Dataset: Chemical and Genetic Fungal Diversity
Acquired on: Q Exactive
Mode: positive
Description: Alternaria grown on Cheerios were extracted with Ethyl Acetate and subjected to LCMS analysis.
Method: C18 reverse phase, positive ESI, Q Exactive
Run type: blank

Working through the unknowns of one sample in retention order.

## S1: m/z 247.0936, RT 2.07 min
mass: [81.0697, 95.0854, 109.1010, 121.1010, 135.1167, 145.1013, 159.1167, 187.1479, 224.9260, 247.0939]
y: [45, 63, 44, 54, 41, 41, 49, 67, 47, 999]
label: ["C6H9+", "C7H11+", "C8H13+", "C9H13+", "C10H15+", "C11H13+", null, null, null, "precursor"]
C12H16NaO4+; most likely C12H16O4 as [M+Na]+. No structure assigned. (p = 0.80)

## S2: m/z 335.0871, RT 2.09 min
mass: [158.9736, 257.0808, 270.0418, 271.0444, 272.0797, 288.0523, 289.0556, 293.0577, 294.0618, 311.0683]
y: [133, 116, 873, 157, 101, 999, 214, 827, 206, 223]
Likely calcium adduct ion: CaC11H21NO8+. (p = 0.54)

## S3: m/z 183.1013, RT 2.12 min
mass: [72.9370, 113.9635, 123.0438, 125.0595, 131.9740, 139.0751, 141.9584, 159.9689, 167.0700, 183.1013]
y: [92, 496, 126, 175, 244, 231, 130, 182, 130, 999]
C10H15O3+; most likely C10H14O3 as [M+H]+. No structure assigned.
